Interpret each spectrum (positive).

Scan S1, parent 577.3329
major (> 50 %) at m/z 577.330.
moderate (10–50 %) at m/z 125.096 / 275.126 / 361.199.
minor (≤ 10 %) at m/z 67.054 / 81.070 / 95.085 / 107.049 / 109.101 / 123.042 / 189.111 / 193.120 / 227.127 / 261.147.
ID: Fragments with one fitting formula: 125.096 C8H13O+, 109.101 C8H13+, 107.049 C7H7O+, 95.085 C7H11+, 81.070 C6H9+, 67.054 C5H7+. It comes off at 393 s.

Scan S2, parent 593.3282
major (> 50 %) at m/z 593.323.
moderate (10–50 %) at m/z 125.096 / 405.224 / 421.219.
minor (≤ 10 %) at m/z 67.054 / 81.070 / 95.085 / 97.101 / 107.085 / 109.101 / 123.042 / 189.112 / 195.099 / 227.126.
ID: Fragments with one fitting formula: 125.096 C8H13O+, 109.101 C8H13+, 107.085 C8H11+, 97.101 C7H13+, 95.085 C7H11+, 81.070 C6H9+, 67.054 C5H7+. Ranked ion formulas (unconfirmed): C30H50NaO10+ (95% of fragment height). It comes off at 393 s.

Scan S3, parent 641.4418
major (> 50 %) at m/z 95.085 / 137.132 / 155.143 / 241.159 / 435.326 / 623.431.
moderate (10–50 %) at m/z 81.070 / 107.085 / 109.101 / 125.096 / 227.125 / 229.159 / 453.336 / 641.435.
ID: Ion formula probably C39H61O7+. Another ion of the same compound would help confirm this. It comes off at 395 s.
Peaks:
81.070 C6H9+
95.085 C7H11+
107.085 C8H11+
109.101 C8H13+
125.096 C8H13O+
137.132 C10H17+
155.143 C10H19O+
229.159 C16H21O+
241.159 C17H21O+
435.326 C30H43O2+
453.336 C30H45O3+
623.431 C39H59O6+
641.435 precursor

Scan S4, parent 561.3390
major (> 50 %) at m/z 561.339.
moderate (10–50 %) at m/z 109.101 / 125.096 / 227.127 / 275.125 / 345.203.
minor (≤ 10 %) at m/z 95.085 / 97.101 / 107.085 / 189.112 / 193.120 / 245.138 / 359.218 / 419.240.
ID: Ion formula probably C30H50NaO8+. It comes off at 395 s.
Peaks:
95.085 C7H11+
97.101 C7H13+
107.085 C8H11+
109.101 C8H13+
125.096 C8H13O+
189.112 C9H17O4+
193.120 C10H18NaO2+
227.127 C12H19O4+
245.138 C12H21O5+
275.125 C14H20NaO4+
345.203 C19H30NaO4+
359.218 C20H32NaO4+
419.240 C22H36NaO6+
561.339 precursor

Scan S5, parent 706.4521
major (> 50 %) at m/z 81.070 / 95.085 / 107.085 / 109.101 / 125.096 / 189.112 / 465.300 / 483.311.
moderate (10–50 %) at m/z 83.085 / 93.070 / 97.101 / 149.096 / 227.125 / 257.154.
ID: Fragments with one fitting formula: 149.096 C10H13O+, 125.096 C8H13O+, 109.101 C8H13+, 107.085 C8H11+, 97.101 C7H13+, 95.085 C7H11+, 93.070 C7H9+, 83.085 C6H11+, 81.070 C6H9+. It comes off at 396 s.

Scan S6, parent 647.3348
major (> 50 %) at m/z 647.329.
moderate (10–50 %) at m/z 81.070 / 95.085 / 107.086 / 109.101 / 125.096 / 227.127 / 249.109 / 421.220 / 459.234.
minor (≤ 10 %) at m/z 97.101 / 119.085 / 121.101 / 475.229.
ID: Fragments with one fitting formula: 125.096 C8H13O+, 121.101 C9H13+, 119.085 C9H11+, 109.101 C8H13+, 107.086 C8H11+, 97.101 C7H13+, 95.085 C7H11+, 81.070 C6H9+. It comes off at 396 s.

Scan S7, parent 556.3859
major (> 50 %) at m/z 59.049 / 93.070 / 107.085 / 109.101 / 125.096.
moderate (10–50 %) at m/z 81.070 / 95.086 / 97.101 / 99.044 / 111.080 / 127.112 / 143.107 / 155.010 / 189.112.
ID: Fragments with one fitting formula: 143.107 C8H15O2+, 127.112 C8H15O+, 125.096 C8H13O+, 111.080 C7H11O+, 109.101 C8H13+, 107.085 C8H11+, 99.044 C5H7O2+, 97.101 C7H13+, 95.086 C7H11+, 93.070 C7H9+, 81.070 C6H9+, 59.049 C3H7O+. It comes off at 397 s.

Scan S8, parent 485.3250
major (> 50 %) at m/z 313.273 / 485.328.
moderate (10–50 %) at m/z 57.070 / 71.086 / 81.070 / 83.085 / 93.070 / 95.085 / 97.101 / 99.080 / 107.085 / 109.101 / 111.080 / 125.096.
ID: The ion is C30H45O5+. A better scan would help confirm this. It comes off at 397 s.
Peaks:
57.070 C4H9+
71.086 C5H11+
81.070 C6H9+
83.085 C6H11+
93.070 C7H9+
95.085 C7H11+
97.101 C7H13+
99.080 C6H11O+
107.085 C8H11+
109.101 C8H13+
111.080 C7H11O+
125.096 C8H13O+
313.273 C19H37O3+
485.328 precursor

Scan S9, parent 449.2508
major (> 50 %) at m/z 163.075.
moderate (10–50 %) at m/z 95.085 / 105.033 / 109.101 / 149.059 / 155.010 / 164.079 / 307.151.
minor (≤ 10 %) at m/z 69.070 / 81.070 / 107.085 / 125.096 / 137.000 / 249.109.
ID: Fragments with one fitting formula: 125.096 C8H13O+, 109.101 C8H13+, 107.085 C8H11+, 95.085 C7H11+, 81.070 C6H9+, 69.070 C5H9+. Ranked ion formulas (unconfirmed): C23H38NaO7+ (90% of fragment height). It comes off at 397 s.

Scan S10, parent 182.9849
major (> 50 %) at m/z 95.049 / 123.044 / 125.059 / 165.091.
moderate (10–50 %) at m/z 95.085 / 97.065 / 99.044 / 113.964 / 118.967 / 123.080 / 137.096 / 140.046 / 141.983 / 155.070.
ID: Reads as inorganic or metal-containing ion. A better scan would help confirm this. It comes off at 398 s.

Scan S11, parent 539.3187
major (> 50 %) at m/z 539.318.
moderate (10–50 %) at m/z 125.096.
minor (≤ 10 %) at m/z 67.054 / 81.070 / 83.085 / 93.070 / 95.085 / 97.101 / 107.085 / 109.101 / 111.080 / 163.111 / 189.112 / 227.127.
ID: Fragments with one fitting formula: 125.096 C8H13O+, 111.080 C7H11O+, 109.101 C8H13+, 107.085 C8H11+, 97.101 C7H13+, 95.085 C7H11+, 93.070 C7H9+, 83.085 C6H11+, 81.070 C6H9+, 67.054 C5H7+. It comes off at 398 s.

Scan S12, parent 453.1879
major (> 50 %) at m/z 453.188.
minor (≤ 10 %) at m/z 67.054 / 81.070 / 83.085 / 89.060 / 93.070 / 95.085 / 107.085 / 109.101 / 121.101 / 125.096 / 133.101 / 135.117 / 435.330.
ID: Ion C24H30NaO7+, likely [M+Na]+ of C24H30O7; structure open. A better scan would help confirm this. It comes off at 399 s.
Peaks:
67.054 C5H7+
81.070 C6H9+
83.085 C6H11+
93.070 C7H9+
95.085 C7H11+
107.085 C8H11+
109.101 C8H13+
121.101 C9H13+
125.096 C8H13O+
133.101 C10H13+
135.117 C10H15+
453.188 precursor

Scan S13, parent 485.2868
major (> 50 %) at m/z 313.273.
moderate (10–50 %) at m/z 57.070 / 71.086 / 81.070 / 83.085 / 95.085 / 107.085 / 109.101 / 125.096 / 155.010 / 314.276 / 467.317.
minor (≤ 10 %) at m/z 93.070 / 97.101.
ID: Likely the lipid LPG 16:0 (C22H45O9P, [M+H]+). It comes off at 399 s.
Peaks:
57.070 C4H9+
71.086 C5H11+
81.070 C6H9+
83.085 C6H11+
93.070 C7H9+
95.085 C7H11+
97.101 C7H13+
107.085 C8H11+
109.101 C8H13+
125.096 C8H13O+
155.010 C3H8O5P+
313.273 C19H37O3+

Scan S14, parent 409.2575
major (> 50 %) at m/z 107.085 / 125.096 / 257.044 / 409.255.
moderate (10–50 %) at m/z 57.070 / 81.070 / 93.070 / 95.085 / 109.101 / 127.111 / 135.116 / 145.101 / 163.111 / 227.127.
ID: Fragments with one fitting formula: 163.111 C11H15O+, 145.101 C11H13+, 135.116 C10H15+, 127.111 C8H15O+, 125.096 C8H13O+, 109.101 C8H13+, 107.085 C8H11+, 95.085 C7H11+, 93.070 C7H9+, 81.070 C6H9+, 57.070 C4H9+. It comes off at 399 s.

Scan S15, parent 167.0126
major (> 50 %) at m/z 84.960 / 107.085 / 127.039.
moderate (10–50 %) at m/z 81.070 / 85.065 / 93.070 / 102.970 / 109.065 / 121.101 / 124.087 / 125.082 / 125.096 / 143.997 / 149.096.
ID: Probably not a sample metabolite as such: calcium adduct ion, CaC5H7N2O2+. A better scan would help confirm this. It comes off at 400 s.

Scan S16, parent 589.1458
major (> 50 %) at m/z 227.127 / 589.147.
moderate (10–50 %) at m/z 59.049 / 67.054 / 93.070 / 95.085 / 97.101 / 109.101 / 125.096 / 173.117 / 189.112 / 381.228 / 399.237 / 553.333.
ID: Ion C30H30KO10+, likely [M+K]+ of C30H30O10; structure open. Class: Benzene and substituted derivatives. Another ion of the same compound would help confirm this. It comes off at 400 s.
Peaks:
59.049 C3H7O+
67.054 C5H7+
93.070 C7H9+
95.085 C7H11+
97.101 C7H13+
109.101 C8H13+
125.096 C8H13O+
173.117 C9H17O3+
189.112 C9H17O4+
227.127 C12H19O4+
589.147 precursor

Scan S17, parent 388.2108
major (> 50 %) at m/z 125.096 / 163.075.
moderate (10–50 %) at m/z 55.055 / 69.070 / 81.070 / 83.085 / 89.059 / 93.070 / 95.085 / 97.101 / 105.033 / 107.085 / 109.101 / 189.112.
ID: The ion is C22H30NO5+. A better scan would help confirm this. It comes off at 401 s.
Peaks:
55.055 C4H7+
69.070 C5H9+
81.070 C6H9+
83.085 C6H11+
93.070 C7H9+
95.085 C7H11+
97.101 C7H13+
105.033 C7H5O+
107.085 C8H11+
109.101 C8H13+
125.096 C8H13O+
163.075 C10H11O2+
189.112 C9H17O4+

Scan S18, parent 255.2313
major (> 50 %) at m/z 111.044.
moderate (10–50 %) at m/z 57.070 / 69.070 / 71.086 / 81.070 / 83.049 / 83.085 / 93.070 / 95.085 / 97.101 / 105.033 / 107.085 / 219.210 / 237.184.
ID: The ion is C16H31O2+. Class: Fatty Acyls. It comes off at 401 s.
Peaks:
57.070 C4H9+
69.070 C5H9+
71.086 C5H11+
81.070 C6H9+
83.049 C5H7O+
83.085 C6H11+
93.070 C7H9+
95.085 C7H11+
97.101 C7H13+
107.085 C8H11+
219.210 C16H27+

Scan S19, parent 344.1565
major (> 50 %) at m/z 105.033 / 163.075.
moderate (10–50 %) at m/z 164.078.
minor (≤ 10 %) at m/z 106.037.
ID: Tentatively Di(propylene glycol) dibenzoate, CC(COCC(C)OC(=O)c1ccccc1)OC(=O)c1ccccc1 (C20H22O5, [M+H]+). Class: Benzene and substituted derivatives. The selected precursor is its M+1 isotope peak. It comes off at 401 s.

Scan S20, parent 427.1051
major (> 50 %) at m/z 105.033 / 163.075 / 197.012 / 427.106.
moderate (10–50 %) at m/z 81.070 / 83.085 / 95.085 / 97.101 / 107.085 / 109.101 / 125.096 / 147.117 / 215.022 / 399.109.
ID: Precursor loses CO to 399.109. Ranked ion formulas (unconfirmed): C19H23O9S+ (92% of fragment height). Under C19H23O9S+: fragments: 399.109 C18H23O8S+, 215.022 C5H11O7S+, 197.012 C5H9O6S+, 163.075 C10H11O2+, 147.117 C11H15+, 125.096 C8H13O+, 109.101 C8H13+, 107.085 C8H11+, 105.033 C7H5O+, 97.101 C7H13+, 95.085 C7H11+, 83.085 C6H11+, 81.070 C6H9+. It comes off at 402 s.

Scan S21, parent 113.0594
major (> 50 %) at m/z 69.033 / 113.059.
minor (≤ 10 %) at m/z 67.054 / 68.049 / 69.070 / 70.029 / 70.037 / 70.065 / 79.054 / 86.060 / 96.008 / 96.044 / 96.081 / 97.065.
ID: Tentatively (Hydroxyethyl)methacrylate, C=C(C)C(=O)OCCO (C6H10O3, [M+H-H2O]+). It comes off at 402 s.
Peaks:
69.033 C4H5O+
69.070 C5H9+
113.059 precursor
Ranked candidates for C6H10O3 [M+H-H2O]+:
(Hydroxyethyl)methacrylate, C=C(C)C(=O)OCCO: 67%
something else: 33%

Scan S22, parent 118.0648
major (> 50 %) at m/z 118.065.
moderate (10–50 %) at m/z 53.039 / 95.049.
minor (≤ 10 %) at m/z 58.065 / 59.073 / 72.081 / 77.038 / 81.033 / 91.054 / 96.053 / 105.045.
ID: Ion formula probably C8H8N+. It comes off at 403 s.

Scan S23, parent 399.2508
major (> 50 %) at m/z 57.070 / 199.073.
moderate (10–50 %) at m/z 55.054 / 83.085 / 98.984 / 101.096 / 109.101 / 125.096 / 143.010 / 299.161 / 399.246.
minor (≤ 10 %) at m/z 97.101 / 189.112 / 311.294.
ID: [M+H]+ of C18H39O7P, probably Tri(butoxyethyl)phosphate, CCCCOCCOP(=O)(OCCOCCCC)OCCOCCCC. Class: Organic phosphoric acids and derivatives. It comes off at 404 s.
Peaks:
55.054 C4H7+
57.070 C4H9+ (*CCCC)
83.085 C6H11+
97.101 C7H13+
98.984 H4O4P+
101.096 C6H13O+ (*CCOCCCC)
109.101 C8H13+
125.096 C8H13O+
143.010 C2H8O5P+
189.112 C9H17O4+
199.073 C6H16O5P+
299.161 C12H28O6P+ (*OP(=O)(OCCOCCCC)OCCOCCCC)
399.246 precursor
Ranked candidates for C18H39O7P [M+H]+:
Tri(butoxyethyl)phosphate, CCCCOCCOP(=O)(OCCOCCCC)OCCOCCCC: 78%
something else: 22%

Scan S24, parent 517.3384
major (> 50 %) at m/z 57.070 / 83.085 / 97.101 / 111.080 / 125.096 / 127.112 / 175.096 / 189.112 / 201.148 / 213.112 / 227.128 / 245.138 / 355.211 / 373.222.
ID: Ion formula probably C27H49O9+. It comes off at 405 s.
Peaks:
57.070 C4H9+
83.085 C6H11+
97.101 C7H13+
111.080 C7H11O+
125.096 C8H13O+
127.112 C8H15O+
175.096 C8H15O4+
189.112 C9H17O4+
201.148 C11H21O3+
213.112 C11H17O4+
227.128 C12H19O4+
245.138 C12H21O5+
355.211 C19H31O6+
373.222 C19H33O7+

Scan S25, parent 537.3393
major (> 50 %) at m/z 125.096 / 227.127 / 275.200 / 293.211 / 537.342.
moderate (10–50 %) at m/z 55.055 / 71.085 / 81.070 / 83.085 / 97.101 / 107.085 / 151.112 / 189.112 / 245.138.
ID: Ion formula probably C28H50NaO8+. Another ion of the same compound would help confirm this. It comes off at 406 s.
Peaks:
55.055 C4H7+
71.085 C5H11+
81.070 C6H9+
83.085 C6H11+
97.101 C7H13+
107.085 C8H11+
125.096 C8H13O+
151.112 C10H15O+
189.112 C9H17O4+
227.127 C12H19O4+
245.138 C12H21O5+
275.200 C18H27O2+
293.211 C18H29O3+
537.342 precursor

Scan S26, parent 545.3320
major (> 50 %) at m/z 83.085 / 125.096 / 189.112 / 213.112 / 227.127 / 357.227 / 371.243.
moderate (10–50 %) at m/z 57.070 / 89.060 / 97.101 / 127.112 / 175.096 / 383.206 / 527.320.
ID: Ion formula probably C28H49O10+. It comes off at 406 s.
Peaks:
57.070 C4H9+
83.085 C6H11+
89.060 C4H9O2+
97.101 C7H13+
125.096 C8H13O+
127.112 C8H15O+
175.096 C8H15O4+
189.112 C9H17O4+
213.112 C11H17O4+
227.127 C12H19O4+
357.227 C19H33O6+
371.243 C20H35O6+
383.206 C20H31O7+
527.320 C28H47O9+

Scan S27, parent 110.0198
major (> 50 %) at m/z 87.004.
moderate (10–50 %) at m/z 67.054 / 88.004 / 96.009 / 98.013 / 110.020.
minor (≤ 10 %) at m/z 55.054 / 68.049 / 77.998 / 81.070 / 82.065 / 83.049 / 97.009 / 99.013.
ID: No annotation. It comes off at 406 s.

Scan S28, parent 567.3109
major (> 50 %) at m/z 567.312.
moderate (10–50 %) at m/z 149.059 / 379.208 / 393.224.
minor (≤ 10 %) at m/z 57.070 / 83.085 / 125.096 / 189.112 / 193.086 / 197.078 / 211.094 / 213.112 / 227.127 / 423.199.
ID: Ion formula probably C28H48NaO10+. It comes off at 407 s.
Peaks:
57.070 C4H9+
83.085 C6H11+
125.096 C8H13O+
149.059 C9H9O2+
189.112 C9H17O4+
193.086 C11H13O3+
197.078 C8H14NaO4+
211.094 C9H16NaO4+
213.112 C11H17O4+
227.127 C12H19O4+
379.208 C19H32NaO6+
393.224 C20H34NaO6+
423.199 C20H32NaO8+
567.312 precursor

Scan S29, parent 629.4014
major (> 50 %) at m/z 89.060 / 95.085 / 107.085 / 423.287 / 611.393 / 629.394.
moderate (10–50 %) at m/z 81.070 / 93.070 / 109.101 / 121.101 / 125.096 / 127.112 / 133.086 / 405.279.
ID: Fragments with one fitting formula: 133.086 C6H13O3+, 127.112 C8H15O+, 125.096 C8H13O+, 121.101 C9H13+, 109.101 C8H13+, 107.085 C8H11+, 95.085 C7H11+, 93.070 C7H9+, 89.060 C4H9O2+, 81.070 C6H9+. Commonly read as 133.086 (polyethylene glycol unit), 89.060 (polyethylene glycol unit), though other structures fit. It comes off at 408 s.

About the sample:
Acquired on: Q Exactive
Study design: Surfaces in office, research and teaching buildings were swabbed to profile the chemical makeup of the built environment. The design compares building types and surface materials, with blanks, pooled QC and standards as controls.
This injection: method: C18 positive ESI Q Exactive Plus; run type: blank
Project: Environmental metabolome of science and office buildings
